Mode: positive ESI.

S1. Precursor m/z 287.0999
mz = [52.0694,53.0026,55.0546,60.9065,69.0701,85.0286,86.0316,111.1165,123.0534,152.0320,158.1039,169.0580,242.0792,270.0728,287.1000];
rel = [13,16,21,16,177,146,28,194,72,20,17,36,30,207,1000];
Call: Fragments with one fitting formula: 85.0286 C4H5O2+, 69.0701 C5H9+, 55.0546 C4H7+. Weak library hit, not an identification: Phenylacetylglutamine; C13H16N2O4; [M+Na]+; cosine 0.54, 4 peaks. Retention 5.1 min.

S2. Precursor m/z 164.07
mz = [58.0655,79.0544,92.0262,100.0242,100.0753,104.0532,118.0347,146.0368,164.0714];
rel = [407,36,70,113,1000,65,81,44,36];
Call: Fragments with one fitting formula: 100.0753 C5H10NO+, 58.0655 C3H8N+. Retention 5.1 min.

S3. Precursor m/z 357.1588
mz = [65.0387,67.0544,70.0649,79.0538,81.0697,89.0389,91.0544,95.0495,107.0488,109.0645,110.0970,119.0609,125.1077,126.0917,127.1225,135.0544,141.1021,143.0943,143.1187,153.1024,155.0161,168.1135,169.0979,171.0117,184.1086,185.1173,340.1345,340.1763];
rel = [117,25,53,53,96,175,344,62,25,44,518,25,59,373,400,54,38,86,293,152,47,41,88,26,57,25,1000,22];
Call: Fragments with one fitting formula: 127.1225 C7H15N2+, 126.0917 C7H12NO+, 110.0970 C7H12N+, 91.0544 C7H7+, 89.0389 C7H5+. Retention 5.2 min.

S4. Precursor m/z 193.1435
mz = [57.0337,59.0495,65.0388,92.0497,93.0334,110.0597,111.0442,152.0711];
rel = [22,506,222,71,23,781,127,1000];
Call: Fragments with one fitting formula: 92.0497 C6H6N+, 59.0495 C3H7O+. Retention 5.2 min.

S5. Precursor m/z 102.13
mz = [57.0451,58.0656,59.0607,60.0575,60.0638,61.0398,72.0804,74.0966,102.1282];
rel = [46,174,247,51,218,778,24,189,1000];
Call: Fragments with one fitting formula: 58.0656 C3H8N+. Retention 5.2 min.

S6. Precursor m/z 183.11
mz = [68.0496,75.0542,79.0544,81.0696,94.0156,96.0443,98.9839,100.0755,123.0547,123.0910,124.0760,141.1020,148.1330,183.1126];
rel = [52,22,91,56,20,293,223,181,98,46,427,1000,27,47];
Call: Fragments with one fitting formula: 141.1020 C7H13N2O+, 100.0755 C5H10NO+. Retention 5.2 min.

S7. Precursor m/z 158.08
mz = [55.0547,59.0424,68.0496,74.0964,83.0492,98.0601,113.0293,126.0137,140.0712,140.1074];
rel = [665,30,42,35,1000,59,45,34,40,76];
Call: Fragments with one fitting formula: 98.0601 C5H8NO+, 83.0492 C5H7O+, 55.0547 C4H7+. Retention 5.2 min.

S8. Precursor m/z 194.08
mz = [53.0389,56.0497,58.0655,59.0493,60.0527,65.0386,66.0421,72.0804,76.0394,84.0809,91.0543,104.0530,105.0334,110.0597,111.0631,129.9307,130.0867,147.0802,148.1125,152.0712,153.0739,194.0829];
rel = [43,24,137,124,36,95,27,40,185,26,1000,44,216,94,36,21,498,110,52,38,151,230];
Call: Fragments with one fitting formula: 130.0867 C6H12NO2+, 91.0543 C7H7+, 76.0394 C2H6NO2+, 59.0493 C3H7O+, 58.0655 C3H8N+. Retention 5.2 min.

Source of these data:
Source: Homo sapiens
Acquired on: Q Exactive
Study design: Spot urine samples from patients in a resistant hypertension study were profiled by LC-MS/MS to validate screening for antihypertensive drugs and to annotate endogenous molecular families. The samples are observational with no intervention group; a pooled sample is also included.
Sample metadata: extract: chloroform/methanol/water (1:3:1); clinical group: resistant hypertension patients; method: pHILIC, Q Exactive, positive mode MS/MS; material: urine; smoking: NonSmoker
Study: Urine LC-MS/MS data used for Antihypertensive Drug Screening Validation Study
